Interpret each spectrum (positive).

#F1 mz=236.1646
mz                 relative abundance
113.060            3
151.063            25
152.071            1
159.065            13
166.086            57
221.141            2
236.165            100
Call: [M+H]+ of C14H21NO2; best candidate, uncertain: Padimate A, CCCCCOC(=O)c1ccc(N(C)C)cc1. Class: Benzene and substituted derivatives. Eluted at 5.4 min.
Peak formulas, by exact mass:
113.060 C6H9O2+
151.063 C8H9NO2+•
166.086 C9H12NO2+
236.165 precursor
Structure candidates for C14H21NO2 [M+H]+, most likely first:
0.78 Padimate A, CCCCCOC(=O)c1ccc(N(C)C)cc1
0.04 3-methylbutyl 3-(dimethylamino)benzoate, CC(C)CCOC(=O)c1cccc(N(C)C)c1
0.18 other

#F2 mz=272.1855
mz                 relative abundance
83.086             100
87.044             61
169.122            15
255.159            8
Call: [M+NH4]+ of C14H22O4; best candidate, uncertain: 6-(2-methylprop-2-enoyloxy)hexyl 2-methylprop-2-enoate, C=C(C)C(=O)OCCCCCCOC(=O)C(=C)C. Eluted at 5.2 min.
Peak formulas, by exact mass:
83.086 C6H11+
87.044 C4H7O2+
169.122 C10H17O2+
255.159 C14H23O4+
Structure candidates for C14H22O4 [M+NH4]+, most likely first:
0.66 6-(2-methylprop-2-enoyloxy)hexyl 2-methylprop-2-enoate, C=C(C)C(=O)OCCCCCCOC(=O)C(=C)C
0.05 6-but-2-enoyloxyhexyl but-2-enoate, CC=CC(=O)OCCCCCCOC(=O)C=CC
0.29 other

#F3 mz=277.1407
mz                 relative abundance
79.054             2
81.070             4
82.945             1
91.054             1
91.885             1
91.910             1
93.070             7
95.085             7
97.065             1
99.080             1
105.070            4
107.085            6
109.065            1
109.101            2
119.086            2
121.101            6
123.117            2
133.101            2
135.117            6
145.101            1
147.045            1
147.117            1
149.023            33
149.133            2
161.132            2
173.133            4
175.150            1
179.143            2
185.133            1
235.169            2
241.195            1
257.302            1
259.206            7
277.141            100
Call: Ion C14H22NaO4+, likely [M+Na]+ of C14H22O4; structure open. A better scan would help confirm this. Eluted at 5.2 min.
Peak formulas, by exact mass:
79.054 C6H7+
81.070 C6H9+
91.054 C7H7+
93.070 C7H9+
95.085 C7H11+
105.070 C8H9+
107.085 C8H11+
109.101 C8H13+
119.086 C9H11+
121.101 C9H13+
123.117 C9H15+
133.101 C10H13+
135.117 C10H15+
147.117 C11H15+
149.133 C11H17+
161.132 C12H17+
173.133 C13H17+
179.143 C12H19O+
277.141 precursor

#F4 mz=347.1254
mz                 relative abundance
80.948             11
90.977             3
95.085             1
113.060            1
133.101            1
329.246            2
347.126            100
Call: Ion formula C20H20NaO4+; adduct and structure open. Another ion of the same compound would help confirm this. Eluted at 5.1 min.

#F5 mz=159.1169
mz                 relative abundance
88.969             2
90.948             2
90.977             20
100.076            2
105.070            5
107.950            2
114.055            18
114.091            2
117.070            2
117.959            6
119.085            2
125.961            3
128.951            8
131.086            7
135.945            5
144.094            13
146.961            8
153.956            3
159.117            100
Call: Ion formula probably C12H15+. May be an in-source fragment. Eluted at 5.3 min.

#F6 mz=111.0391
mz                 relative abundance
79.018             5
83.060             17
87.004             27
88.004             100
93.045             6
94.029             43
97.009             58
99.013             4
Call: Unassigned. Eluted at 5.0 min.

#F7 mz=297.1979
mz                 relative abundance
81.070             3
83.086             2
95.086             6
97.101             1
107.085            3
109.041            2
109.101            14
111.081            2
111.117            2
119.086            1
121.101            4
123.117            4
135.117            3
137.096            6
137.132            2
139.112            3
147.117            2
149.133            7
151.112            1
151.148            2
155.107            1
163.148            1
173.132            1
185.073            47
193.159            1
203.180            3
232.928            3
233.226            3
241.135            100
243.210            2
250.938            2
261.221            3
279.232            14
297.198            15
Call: Mass differences fit C4H8 to 241.135. Fragments with one fitting formula: 149.133 C11H17+, 109.101 C8H13+, 95.086 C7H11+. Eluted at 5.0 min.

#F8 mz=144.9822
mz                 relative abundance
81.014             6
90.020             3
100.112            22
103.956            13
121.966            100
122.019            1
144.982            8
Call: Reads as inorganic or metal-containing ion. A better scan would help confirm this. Eluted at 5.2 min.

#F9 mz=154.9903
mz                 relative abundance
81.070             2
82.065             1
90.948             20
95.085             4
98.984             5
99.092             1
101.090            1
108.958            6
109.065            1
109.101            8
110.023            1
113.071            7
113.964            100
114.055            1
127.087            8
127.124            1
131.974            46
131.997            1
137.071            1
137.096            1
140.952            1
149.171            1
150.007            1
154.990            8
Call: Reads as inorganic or metal-containing ion. Eluted at 5.4 min.

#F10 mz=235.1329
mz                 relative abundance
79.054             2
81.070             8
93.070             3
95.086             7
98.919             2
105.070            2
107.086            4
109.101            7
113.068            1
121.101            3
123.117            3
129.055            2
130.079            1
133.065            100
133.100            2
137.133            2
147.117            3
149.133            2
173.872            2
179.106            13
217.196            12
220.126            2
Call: Ion C14H19O3+, likely [M+H]+ of C14H18O3; structure open. Eluted at 5.2 min.
Peak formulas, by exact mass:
81.070 C6H9+
95.086 C7H11+
109.101 C8H13+
133.065 C9H9O+
179.106 C11H15O2+

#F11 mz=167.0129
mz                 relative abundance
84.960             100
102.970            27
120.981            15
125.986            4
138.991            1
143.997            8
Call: Reads as inorganic or metal-containing ion. Eluted at 5.4 min.

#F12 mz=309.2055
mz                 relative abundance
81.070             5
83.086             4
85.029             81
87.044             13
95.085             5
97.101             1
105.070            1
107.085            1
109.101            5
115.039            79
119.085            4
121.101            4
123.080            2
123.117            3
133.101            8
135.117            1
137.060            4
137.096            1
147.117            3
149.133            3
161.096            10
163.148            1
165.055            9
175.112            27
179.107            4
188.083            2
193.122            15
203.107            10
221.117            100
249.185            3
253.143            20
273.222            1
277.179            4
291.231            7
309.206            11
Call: Ion C18H29O4+, likely [M+H]+ of C18H28O4; structure open. Eluted at 5.1 min.
Peak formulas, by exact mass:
81.070 C6H9+
85.029 C4H5O2+
87.044 C4H7O2+
95.085 C7H11+
109.101 C8H13+
115.039 C5H7O3+
133.101 C10H13+
161.096 C11H13O+
165.055 C9H9O3+
175.112 C12H15O+
193.122 C12H17O2+
221.117 C13H17O3+
253.143 C14H21O4+
309.206 precursor

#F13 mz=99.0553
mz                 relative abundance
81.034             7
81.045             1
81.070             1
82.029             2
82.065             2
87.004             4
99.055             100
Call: Ion C4H7N2O+, likely [M+H]+ of C4H6N2O; structure open. Eluted at 5.5 min.

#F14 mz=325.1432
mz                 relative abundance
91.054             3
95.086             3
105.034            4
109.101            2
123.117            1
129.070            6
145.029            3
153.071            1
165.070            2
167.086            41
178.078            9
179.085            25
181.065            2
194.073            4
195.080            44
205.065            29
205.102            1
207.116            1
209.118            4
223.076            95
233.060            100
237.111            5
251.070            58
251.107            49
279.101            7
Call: Ion C20H21O4+, likely [M+H]+ of C20H20O4; structure open. Eluted at 5.2 min.
Peak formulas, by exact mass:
105.034 C7H5O+
129.070 C10H9+
167.086 C13H11+
179.085 C14H11+
195.080 C14H11O+
205.065 C15H9O+
209.118 C12H17O3+
223.076 C15H11O2+
237.111 C13H17O4+
251.070 C16H11O3+
251.107 C17H15O2+
279.101 C18H15O3+
Structure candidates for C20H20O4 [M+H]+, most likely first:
0.34 diethyl (E)-2,3-diphenylbut-2-enedioate, CCOC(=O)C(=C(C(=O)OCC)c1ccccc1)c1ccccc1
0.66 other

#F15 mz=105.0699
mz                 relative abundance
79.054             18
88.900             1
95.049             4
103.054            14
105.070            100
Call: Ion formula C8H9+; adduct and structure open. Eluted at 5.1 min.

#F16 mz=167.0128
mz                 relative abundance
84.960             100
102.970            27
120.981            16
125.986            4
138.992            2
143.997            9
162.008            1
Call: Reads as inorganic or metal-containing ion. Eluted at 5.0 min.

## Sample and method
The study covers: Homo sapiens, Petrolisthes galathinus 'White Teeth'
Acquired on: Q Exactive
Extract: methanol-water (1:1)
Method: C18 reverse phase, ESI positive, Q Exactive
Study: phase2 1000 teeth
Keywords: Teeth, Stains
